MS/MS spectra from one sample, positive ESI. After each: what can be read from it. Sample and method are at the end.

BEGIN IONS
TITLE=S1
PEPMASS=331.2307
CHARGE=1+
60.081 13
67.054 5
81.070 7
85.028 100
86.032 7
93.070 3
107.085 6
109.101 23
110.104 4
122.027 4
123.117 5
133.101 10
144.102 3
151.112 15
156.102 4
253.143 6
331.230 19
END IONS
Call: Probably CAR 10:1;O, C17H31NO5, as [M+H]+. What was isolated is the M+1 isotope of that ion. Observed at 2.8 min.

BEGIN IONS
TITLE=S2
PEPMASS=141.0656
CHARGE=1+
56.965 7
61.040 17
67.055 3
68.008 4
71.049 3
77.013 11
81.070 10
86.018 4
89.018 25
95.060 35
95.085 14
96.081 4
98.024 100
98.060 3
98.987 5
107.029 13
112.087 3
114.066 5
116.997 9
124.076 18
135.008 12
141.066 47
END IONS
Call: Likely formula C6H8N2O2 ([M+H]+, ion C6H9N2O2+). Observed at 2.7 min.
Peak assignments: m/z 141.066 precursor | m/z 98.024 C4H4NO2+ loss of C2H5N | m/z 95.060 C5H7N2+ loss of CH2O2 | m/z 77.013 C4HN2+ loss of C2H8O2

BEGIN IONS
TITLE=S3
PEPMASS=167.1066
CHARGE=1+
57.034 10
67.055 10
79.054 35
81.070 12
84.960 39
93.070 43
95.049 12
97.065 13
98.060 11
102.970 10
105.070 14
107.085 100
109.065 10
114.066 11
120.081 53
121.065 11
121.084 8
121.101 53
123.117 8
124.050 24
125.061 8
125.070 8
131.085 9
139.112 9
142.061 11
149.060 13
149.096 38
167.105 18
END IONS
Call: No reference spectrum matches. No confident formula. Precursor loses H2O to 149.096, CH2O2 to 121.101, C2H6O to 121.065, C2H4O2 to 107.085. By mass alone: 149.096 C10H13O+, 124.050 C5H6N3O+, 123.117 C9H15+, 121.101 C9H13+, 121.065 C8H9O+, 120.081 C8H10N+, 114.066 C4H8N3O+, 109.065 C7H9O+, 107.085 C8H11+, 105.070 C8H9+, 98.060 C5H8NO+, 97.065 C6H9O+, 95.049 C6H7O+, 93.070 C7H9+, 81.070 C6H9+, 79.054 C6H7+, 67.055 C5H7+, 57.034 C3H5O+. Observed at 2.7 min.

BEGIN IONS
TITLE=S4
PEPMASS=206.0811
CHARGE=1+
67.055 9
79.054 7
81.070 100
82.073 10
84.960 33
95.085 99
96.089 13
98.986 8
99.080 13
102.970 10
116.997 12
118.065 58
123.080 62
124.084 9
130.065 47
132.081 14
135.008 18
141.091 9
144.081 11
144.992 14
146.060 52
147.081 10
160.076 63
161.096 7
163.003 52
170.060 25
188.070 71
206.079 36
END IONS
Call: [M+H]+ of C11H11NO3, probably Indolelactic acid, O=C(O)C(O)Cc1c[nH]c2ccccc12. Observed at 2.8 min.
Ranked candidates for C11H11NO3 [M+H]+: Indolelactic acid, O=C(O)C(O)Cc1c[nH]c2ccccc12 (0.77) | something else (0.23)
Peak assignments: m/z 206.079 precursor | m/z 188.070 C11H10NO2+ loss of H2O | m/z 170.060 C11H8NO+ loss of 2 H2O | m/z 160.076 C10H10NO+ loss of CH2O2 | m/z 147.081 C10H11O+ loss of CHNO2 | m/z 146.060 C9H8NO+ loss of C2H4O2 | m/z 144.081 C10H10N+ loss of CH2O3 | m/z 132.081 C9H10N+ from *Cc1c[nH]c2ccccc12 | m/z 130.065 C9H8N+ indolylmethyl (quinolinium) | m/z 123.080 C8H11O+ loss of C3HNO2 | m/z 118.065 C8H8N+ from *c1c[nH]c2ccccc12 | m/z 81.070 C6H9+ loss of C5H3NO3 | m/z 79.054 C6H7+ loss of C5H5NO3 | m/z 67.055 C5H7+ loss of C6H5NO3

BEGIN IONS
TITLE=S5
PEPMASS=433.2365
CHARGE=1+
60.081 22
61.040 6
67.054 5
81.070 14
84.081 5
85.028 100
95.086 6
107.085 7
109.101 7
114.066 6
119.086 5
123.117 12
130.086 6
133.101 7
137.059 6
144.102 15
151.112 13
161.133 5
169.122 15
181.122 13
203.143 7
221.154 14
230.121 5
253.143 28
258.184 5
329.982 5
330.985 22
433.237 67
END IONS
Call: Likely formula C20H36N2O6S ([M+H]+, ion C20H37N2O6S+). A better scan would help confirm this. Observed at 2.9 min.
Ranked candidates for C20H36N2O6S [M+H]+: CCCCCC=CC(CC(=O)OC(CC(=O)[O-])C[N+](C)(C)C)SCC(N)C(=O)O (in silico) (0.11) | CCCCCC=CC(CC(=O)OC(CCC(=O)[O-])[N+](C)(C)C)SCC(N)C(=O)O (in silico) (0.03) | something else (0.86)
Peak assignments: m/z 433.237 precursor | m/z 258.184 C17H24NO+ loss of C3H13NO5S | m/z 253.143 C14H21O4+ loss of C6H16N2O2S | m/z 230.121 C11H20NO2S+ | m/z 221.154 C14H21O2+ | m/z 203.143 C14H19O+ | m/z 181.122 C11H17O2+ | m/z 169.122 C10H17O2+ | m/z 161.133 C12H17+ | m/z 151.112 C10H15O+ | m/z 144.102 C7H14NO2+ | m/z 137.059 C8H9O2+ | m/z 133.101 C10H13+ | m/z 130.086 C6H12NO2+ | m/z 123.117 C9H15+ | m/z 119.086 C9H11+ | m/z 109.101 C8H13+ | m/z 107.085 C8H11+ | m/z 95.086 C7H11+ | m/z 85.028 C4H5O2+ | m/z 84.081 C5H10N+ | m/z 81.070 C6H9+ | m/z 67.054 C5H7+ | m/z 60.081 C3H10N+

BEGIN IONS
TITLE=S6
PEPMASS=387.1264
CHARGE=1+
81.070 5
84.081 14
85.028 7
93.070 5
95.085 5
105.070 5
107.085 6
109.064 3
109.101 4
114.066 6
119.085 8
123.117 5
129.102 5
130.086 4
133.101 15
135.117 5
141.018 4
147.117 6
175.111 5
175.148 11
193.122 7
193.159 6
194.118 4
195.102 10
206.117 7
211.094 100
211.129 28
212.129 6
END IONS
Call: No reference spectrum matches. No confident formula. Precursor loses C6H8O6 to 211.094. By mass alone: 147.117 C11H15+, 133.101 C10H13+, 123.117 C9H15+, 119.085 C9H11+, 114.066 C4H8N3O+, 107.085 C8H11+, 95.085 C7H11+, 93.070 C7H9+, 85.028 C4H5O2+, 84.081 C5H10N+. Observed at 2.7 min.

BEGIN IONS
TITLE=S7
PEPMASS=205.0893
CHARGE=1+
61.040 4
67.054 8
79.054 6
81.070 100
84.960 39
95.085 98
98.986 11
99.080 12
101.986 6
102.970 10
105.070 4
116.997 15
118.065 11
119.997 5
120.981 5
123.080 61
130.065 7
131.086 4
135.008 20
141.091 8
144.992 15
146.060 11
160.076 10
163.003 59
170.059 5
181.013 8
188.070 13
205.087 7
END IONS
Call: Ion formula probably C9H17O3S+. Observed at 2.8 min.
Peak assignments: m/z 141.091 C8H13O2+ loss of CH4OS | m/z 123.080 C8H11O+ loss of CH6O2S | m/z 105.070 C8H9+ loss of CH8O3S | m/z 99.080 C6H11O+ loss of C3H6O2S | m/z 95.085 C7H11+ loss of C2H6O3S | m/z 81.070 C6H9+ loss of C3H8O3S | m/z 79.054 C6H7+ loss of C3H10O3S | m/z 67.054 C5H7+ loss of C4H10O3S

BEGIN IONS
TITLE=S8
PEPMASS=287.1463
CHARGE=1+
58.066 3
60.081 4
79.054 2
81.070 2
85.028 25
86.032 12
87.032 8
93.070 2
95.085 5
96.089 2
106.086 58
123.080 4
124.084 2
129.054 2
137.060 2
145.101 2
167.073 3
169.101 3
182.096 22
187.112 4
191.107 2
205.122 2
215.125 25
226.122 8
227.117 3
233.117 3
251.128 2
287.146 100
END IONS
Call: The ion is C12H24NaO6+. A better scan would help confirm this. Observed at 2.9 min.

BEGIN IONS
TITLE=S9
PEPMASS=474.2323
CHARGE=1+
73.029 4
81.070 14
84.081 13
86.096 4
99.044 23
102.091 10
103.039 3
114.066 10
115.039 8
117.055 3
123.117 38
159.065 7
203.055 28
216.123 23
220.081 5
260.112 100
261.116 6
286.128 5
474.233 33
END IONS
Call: Ion formula probably C22H36NO10+. Observed at 2.8 min.
Peak assignments: m/z 474.233 precursor | m/z 286.128 C13H20NO6+ loss of C9H16O4 | m/z 260.112 C11H18NO6+ | m/z 220.081 C8H14NO6+ | m/z 216.123 C10H18NO4+ | m/z 203.055 C8H11O6+ | m/z 159.065 C7H11O4+ | m/z 123.117 C9H15+ | m/z 115.039 C5H7O3+ | m/z 102.091 C5H12NO+ | m/z 99.044 C5H7O2+ | m/z 84.081 C5H10N+ | m/z 81.070 C6H9+

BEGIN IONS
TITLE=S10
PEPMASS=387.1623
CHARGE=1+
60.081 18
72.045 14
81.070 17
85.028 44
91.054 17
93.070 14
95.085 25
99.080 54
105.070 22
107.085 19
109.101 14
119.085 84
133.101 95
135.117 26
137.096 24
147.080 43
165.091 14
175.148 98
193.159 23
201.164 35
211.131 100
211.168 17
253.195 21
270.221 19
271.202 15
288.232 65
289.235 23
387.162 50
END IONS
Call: Ion formula probably C16H28NaO9+. Observed at 2.9 min.
Peak assignments: m/z 387.162 precursor | m/z 211.131 C10H20NaO3+ loss of C6H8O6 | m/z 201.164 C15H21+ loss of CH7NaO9 | m/z 193.159 C13H21O+ loss of C3H7NaO8 | m/z 175.148 C13H19+ | m/z 165.091 C10H13O2+ | m/z 147.080 C10H11O+ | m/z 137.096 C9H13O+ | m/z 135.117 C10H15+ | m/z 133.101 C10H13+ | m/z 119.085 C9H11+ | m/z 109.101 C8H13+ | m/z 107.085 C8H11+ | m/z 105.070 C8H9+ | m/z 99.080 C6H11O+ | m/z 95.085 C7H11+ | m/z 93.070 C7H9+ | m/z 91.054 C7H7+ | m/z 85.028 C4H5O2+ | m/z 81.070 C6H9+

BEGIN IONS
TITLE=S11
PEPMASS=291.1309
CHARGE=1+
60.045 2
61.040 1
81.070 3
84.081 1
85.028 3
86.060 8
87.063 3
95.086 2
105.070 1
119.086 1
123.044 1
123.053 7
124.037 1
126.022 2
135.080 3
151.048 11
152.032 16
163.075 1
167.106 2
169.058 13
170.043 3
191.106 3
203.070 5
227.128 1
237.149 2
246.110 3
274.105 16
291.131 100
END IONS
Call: Likely formula C13H20N2O4 ([M+Na]+, ion C13H20N2NaO4+). Class: Carboxylic acids and derivatives. Observed at 2.7 min.
Peak assignments: m/z 291.131 precursor | m/z 274.105 C13H17NNaO4+ loss of NH3 | m/z 246.110 C12H17NNaO3+ loss of CH3NO | m/z 227.128 C12H19O4+ loss of CHN2Na | m/z 203.070 C12H11O3+ loss of CH9N2NaO | m/z 191.106 C12H15O2+ loss of CH5N2NaO2 | m/z 170.043 C5H9NNaO4+ loss of C8H11N | m/z 169.058 C5H10N2NaO3+ loss of C8H10O | m/z 167.106 C10H15O2+ loss of C3H5N2NaO2 | m/z 163.075 C10H11O2+ loss of C3H9N2NaO2 | m/z 152.032 C5H7NNaO3+ loss of C8H13NO | m/z 151.048 C5H8N2NaO2+ loss of C8H12O2 | m/z 135.080 C9H11O+ loss of C4H9N2NaO3 | m/z 124.037 C4H7NNaO2+ loss of C9H13NO2 | m/z 123.053 C4H8N2NaO+ loss of C9H12O3 | m/z 123.044 C7H7O2+ loss of C6H13N2NaO2 | m/z 119.086 C9H11+ loss of C4H9N2NaO4 | m/z 105.070 C8H9+ loss of C5H11N2NaO4 | m/z 95.086 C7H11+ loss of C6H9N2NaO4 | m/z 86.060 C4H8NO+ | m/z 85.028 C4H5O2+ | m/z 84.081 C5H10N+ | m/z 81.070 C6H9+ | m/z 60.045 C2H6NO+

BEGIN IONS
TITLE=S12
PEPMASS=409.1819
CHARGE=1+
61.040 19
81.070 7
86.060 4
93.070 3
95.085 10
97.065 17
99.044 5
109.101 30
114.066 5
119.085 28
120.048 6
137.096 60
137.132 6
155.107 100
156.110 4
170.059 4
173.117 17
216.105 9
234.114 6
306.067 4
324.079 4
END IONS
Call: Ion formula probably C19H30NaO8+. Another ion of the same compound would help confirm this. Observed at 2.7 min.
Peak assignments: m/z 173.117 C9H17O3+ | m/z 155.107 C9H15O2+ | m/z 137.132 C10H17+ | m/z 137.096 C9H13O+ | m/z 119.085 C9H11+ | m/z 109.101 C8H13+ | m/z 99.044 C5H7O2+ | m/z 97.065 C6H9O+ | m/z 95.085 C7H11+ | m/z 81.070 C6H9+

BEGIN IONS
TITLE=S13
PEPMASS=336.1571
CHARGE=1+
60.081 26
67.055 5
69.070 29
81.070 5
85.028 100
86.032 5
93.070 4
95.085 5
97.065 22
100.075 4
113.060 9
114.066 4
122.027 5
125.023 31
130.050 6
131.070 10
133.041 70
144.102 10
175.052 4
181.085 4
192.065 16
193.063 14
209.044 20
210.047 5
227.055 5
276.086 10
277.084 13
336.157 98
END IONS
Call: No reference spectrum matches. Ranked ion formulas (unconfirmed): C14H27NO6P+ (score 0.43, explains 85%). Precursor loses C3H9N to 277.084. By mass alone: 144.102 C7H14NO2+, 130.050 C5H8NO3+, 125.023 C6H5O3+, 97.065 C6H9O+, 95.085 C7H11+, 85.028 C4H5O2+, 69.070 C5H9+, 67.055 C5H7+, 60.081 C3H10N+. Observed at 2.7 min.

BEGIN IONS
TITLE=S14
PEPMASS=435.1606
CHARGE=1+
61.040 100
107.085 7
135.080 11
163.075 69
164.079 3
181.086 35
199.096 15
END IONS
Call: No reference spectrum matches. Ranked ion formulas (unconfirmed): C17H27N2O11+ (score 0.66, explains 100%). The first would be C17H26N2O11 as [M+H]+. If C17H27N2O11+: fragments: 199.096 C10H15O4+, 181.086 C10H13O3+, 163.075 C10H11O2+, 135.080 C9H11O+, 107.085 C8H11+. Observed at 2.9 min.

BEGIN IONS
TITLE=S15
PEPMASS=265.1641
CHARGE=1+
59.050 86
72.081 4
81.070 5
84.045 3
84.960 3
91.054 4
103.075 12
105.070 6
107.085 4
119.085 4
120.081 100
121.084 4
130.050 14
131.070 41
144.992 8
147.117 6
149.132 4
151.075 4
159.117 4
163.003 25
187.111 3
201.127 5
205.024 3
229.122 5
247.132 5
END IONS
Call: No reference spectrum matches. No confident formula. By mass alone: 131.070 C6H11O3+, 120.081 C8H10N+, 103.075 C5H11O2+, 59.050 C3H7O+. Observed at 2.9 min.

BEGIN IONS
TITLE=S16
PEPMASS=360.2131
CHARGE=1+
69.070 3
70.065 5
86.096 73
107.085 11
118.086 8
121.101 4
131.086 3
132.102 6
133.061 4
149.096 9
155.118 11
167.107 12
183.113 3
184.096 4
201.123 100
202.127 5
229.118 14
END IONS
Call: [M+H]+ of C16H29N3O6; a weak lead is Asp-Ile-Ile, CCC(C)C(NC(=O)C(NC(=O)C(N)CC(=O)O)C(C)CC)C(=O)O or something close to it. Observed at 2.7 min.
Peak assignments: m/z 229.118 C10H17N2O4+ loss of C6H13NO2 | m/z 201.123 C9H17N2O3+ loss of C7H13NO3 | m/z 184.096 C9H14NO3+ loss of C7H16N2O3 | m/z 167.107 C10H15O2+ loss of C6H15N3O4 | m/z 155.118 C8H15N2O+ | m/z 149.096 C10H13O+ | m/z 132.102 C6H14NO2+ | m/z 118.086 C5H12NO2+ | m/z 107.085 C8H11+ | m/z 86.096 C5H12N+ | m/z 70.065 C4H8N+

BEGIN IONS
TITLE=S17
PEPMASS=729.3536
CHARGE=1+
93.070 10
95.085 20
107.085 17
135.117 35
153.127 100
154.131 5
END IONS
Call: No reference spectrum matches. Ranked ion formulas (unconfirmed): C32H57O18+ (score 0.89, explains 91%). The first would be C32H56O18 as [M+H]+. If C32H57O18+: fragments: 153.127 C10H17O+, 135.117 C10H15+, 107.085 C8H11+, 95.085 C7H11+, 93.070 C7H9+. Observed at 2.8 min.

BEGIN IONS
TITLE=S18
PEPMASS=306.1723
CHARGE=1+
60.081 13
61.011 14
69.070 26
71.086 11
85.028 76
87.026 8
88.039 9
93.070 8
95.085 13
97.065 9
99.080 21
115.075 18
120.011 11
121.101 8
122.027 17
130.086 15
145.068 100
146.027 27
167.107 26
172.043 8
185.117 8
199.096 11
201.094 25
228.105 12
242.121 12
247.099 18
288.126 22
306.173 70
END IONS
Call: Likely formula C14H27NO4S ([M+H]+, ion C14H28NO4S+). Observed at 2.8 min.
Ranked candidates for C14H27NO4S [M+H]+: CSCCCCCC(=O)OC(CC(=O)[O-])C[N+](C)(C)C (in silico) (0.21) | something else (0.79)
Peak assignments: m/z 306.173 precursor | m/z 247.099 C11H19O4S+ loss of C3H9N | m/z 242.121 C12H20NO2S+ loss of C2H8O2 | m/z 228.105 C11H18NO2S+ loss of C3H10O2 | m/z 201.094 C10H17O2S+ loss of C4H11NO2 | m/z 199.096 C10H15O4+ loss of C4H13NS | m/z 185.117 C10H17O3+ loss of C4H11NOS | m/z 167.107 C10H15O2+ loss of C4H13NO2S | m/z 146.027 C5H8NO2S+ loss of C9H20O2 | m/z 145.068 C7H13OS+ loss of C7H15NO3 | m/z 130.086 C6H12NO2+ loss of C8H16O2S | m/z 122.027 C3H8NO2S+ loss of C11H20O2 | m/z 121.101 C9H13+ loss of C5H15NO4S | m/z 120.011 C3H6NO2S+ loss of C11H22O2 | m/z 115.075 C6H11O2+ loss of C8H17NO2S | m/z 99.080 C6H11O+ | m/z 97.065 C6H9O+ | m/z 95.085 C7H11+ | m/z 93.070 C7H9+ | m/z 88.039 C3H6NO2+ | m/z 87.026 C4H7S+ | m/z 85.028 C4H5O2+ | m/z 71.086 C5H11+ | m/z 69.070 C5H9+ | m/z 61.011 C2H5S+ | m/z 60.081 C3H10N+

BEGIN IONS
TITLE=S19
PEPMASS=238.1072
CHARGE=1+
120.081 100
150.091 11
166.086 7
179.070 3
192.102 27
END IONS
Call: Likely formula C12H15NO4 ([M+H]+, ion C12H16NO4+). Class: Carboxylic acids and derivatives. Observed at 2.8 min.
Ranked candidates for C12H15NO4 [M+H]+: N-lactoyl-phenylalanine, CC(O)C(=O)NC(Cc1ccccc1)C(=O)O (0.21) | something else (0.79)
Peak assignments: m/z 192.102 C11H14NO2+ loss of CH2O2 | m/z 166.086 C9H12NO2+ loss of C3H4O2 | m/z 150.091 C9H12NO+ loss of C3H4O3 | m/z 120.081 C8H10N+ loss of C4H6O4

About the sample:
Species: Homo sapiens
MS platform: Q Exactive
This injection: clinical group: type 1 diabetes, overweight; material: urine; method: C18 RP-UHPLC, positive mode, Q Exactive
Study: IIN - Seed Urine Data
Keywords: Urine, Diabetes, Human
